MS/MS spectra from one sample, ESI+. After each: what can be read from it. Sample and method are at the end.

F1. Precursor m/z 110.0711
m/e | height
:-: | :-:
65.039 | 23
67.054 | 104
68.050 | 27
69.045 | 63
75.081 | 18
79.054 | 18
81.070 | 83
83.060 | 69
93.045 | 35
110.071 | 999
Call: Neutral losses: NH3 to 93.045, HCN to 83.060. Fragment formulas: 93.045 C5H5N2+, 83.060 C4H7N2+, 69.045 C3H5N2+, 68.050 C4H6N+. Composition C5H8N3+; not identified further. Retention time: 583 s.

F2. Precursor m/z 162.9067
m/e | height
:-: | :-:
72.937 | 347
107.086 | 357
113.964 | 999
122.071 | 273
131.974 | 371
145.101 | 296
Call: Reads as inorganic or metal-containing ion. Retention time: 548 s.

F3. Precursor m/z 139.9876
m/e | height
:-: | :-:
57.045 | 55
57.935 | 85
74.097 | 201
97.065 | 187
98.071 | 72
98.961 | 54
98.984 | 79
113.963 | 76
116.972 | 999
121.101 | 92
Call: Reads as inorganic or metal-containing ion. Retention time: 554 s.

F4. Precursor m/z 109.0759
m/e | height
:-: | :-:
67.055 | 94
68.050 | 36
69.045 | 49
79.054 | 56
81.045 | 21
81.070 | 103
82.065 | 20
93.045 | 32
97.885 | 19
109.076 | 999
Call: Neutral losses: HCN to 82.065, C2H4 to 81.045. Composition C6H9N2+; not identified further. Retention time: 661 s.

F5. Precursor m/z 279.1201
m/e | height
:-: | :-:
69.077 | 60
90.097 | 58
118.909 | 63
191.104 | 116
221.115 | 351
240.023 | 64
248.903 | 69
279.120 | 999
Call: Ion formula probably C13H20NaO5+. This scan alone may not settle the call. Retention time: 553 s.
Structure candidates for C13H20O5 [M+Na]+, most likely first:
- 7% Tricladic acid A, C=C(C(=O)O)C(=CCCCCCC(C)O)C(=O)O
- 3% Tricladic acid B, C=C(C(=O)O)C(=CCCCCC(O)CC)C(=O)O
- 90% none of these

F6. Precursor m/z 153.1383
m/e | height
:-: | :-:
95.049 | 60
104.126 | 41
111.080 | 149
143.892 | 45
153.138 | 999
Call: Composition C9H17N2+; not identified further. This scan alone may not settle the call. Retention time: 701 s.

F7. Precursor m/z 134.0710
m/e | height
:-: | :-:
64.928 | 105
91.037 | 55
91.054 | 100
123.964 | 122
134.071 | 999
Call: C7H8N3+; most likely C7H7N3 as [M+H]+. No structure assigned. Retention time: 625 s.

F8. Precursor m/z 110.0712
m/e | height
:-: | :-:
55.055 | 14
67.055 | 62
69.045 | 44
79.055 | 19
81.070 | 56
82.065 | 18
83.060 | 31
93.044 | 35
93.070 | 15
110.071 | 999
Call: Neutral losses: NH3 to 93.044, HCN to 83.060. Composition C5H8N3+; not identified further. Retention time: 654 s.

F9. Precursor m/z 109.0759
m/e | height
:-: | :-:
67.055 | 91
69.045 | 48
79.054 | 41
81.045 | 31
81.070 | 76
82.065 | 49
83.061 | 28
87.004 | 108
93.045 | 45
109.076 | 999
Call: Neutral losses: HCN to 82.065, C2H4 to 81.045. Fragment formulas: 93.045 C5H5N2+, 82.065 C5H8N+, 69.045 C3H5N2+, 67.055 C5H7+. C6H9N2+; most likely C6H8N2 as [M+H]+. No structure assigned. Retention time: 553 s.

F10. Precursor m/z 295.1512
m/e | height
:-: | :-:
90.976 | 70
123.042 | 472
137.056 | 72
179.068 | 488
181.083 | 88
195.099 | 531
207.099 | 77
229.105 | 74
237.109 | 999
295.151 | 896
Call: C14H24NaO5+; most likely C14H24O5 as [M+Na]+. No structure assigned. Retention time: 566 s.
Structure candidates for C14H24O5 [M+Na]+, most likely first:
- 10% CC(CC1COC(C)(C)O1)C1OC(C)(C)OC1C=O
- 5% CC=CC1OC(C)(C)OC1C(O)C1COC(C)(C)O1
- 85% none of these

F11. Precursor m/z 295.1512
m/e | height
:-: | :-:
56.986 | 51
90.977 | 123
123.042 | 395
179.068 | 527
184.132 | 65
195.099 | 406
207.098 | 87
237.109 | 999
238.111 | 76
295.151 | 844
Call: C14H24NaO5+; most likely C14H24O5 as [M+Na]+. No structure assigned. Retention time: 626 s.
Structure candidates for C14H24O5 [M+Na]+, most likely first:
- 10% CC(CC1COC(C)(C)O1)C1OC(C)(C)OC1C=O
- 5% CC=CC1OC(C)(C)OC1C(O)C1COC(C)(C)O1
- 85% none of these

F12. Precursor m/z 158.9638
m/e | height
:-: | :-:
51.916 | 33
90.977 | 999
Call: Reads as inorganic or metal-containing ion. This scan alone may not settle the call. Retention time: 564 s.

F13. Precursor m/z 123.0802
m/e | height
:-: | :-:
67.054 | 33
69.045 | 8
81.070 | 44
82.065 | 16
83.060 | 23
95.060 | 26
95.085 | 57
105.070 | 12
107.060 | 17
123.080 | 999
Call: Neutral losses: H2O to 105.070, CO to 95.085, C2H2O to 81.070. C8H11O+; most likely C8H10O as [M+H]+. No structure assigned. This scan alone may not settle the call. Retention time: 573 s.
Structure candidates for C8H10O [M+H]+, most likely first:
- 13% 4-Ethylphenol, CCc1ccc(O)cc1
- 3% 2,6-Xylenol, Cc1cccc(C)c1O
- 3% 2-Phenylethanol, OCCc1ccccc1
- 81% none of these

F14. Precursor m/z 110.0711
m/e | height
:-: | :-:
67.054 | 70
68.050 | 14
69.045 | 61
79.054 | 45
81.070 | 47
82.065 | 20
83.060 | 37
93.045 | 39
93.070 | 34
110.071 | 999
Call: Neutral losses: NH3 to 93.045, HCN to 83.060. Composition C5H8N3+; not identified further. Retention time: 691 s.

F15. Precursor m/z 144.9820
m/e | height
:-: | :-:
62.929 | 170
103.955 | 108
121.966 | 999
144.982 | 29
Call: Reads as inorganic or metal-containing ion. Retention time: 659 s.

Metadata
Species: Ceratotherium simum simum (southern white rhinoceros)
Mass spectrometer: Q Exactive
Preparation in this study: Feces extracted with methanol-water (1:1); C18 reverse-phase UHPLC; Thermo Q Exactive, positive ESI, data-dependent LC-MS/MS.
Run details: setting: zoo; latitude and longitude as deposited: 32.88 N, 117.23 W; extract: methanol-water (1:1); method: C18 reverse phase, positive ESI, Q Exactive; sex: female; health: healthy; material: feces
Title: SD Zoo - Rhino fecal samples 2019
Repository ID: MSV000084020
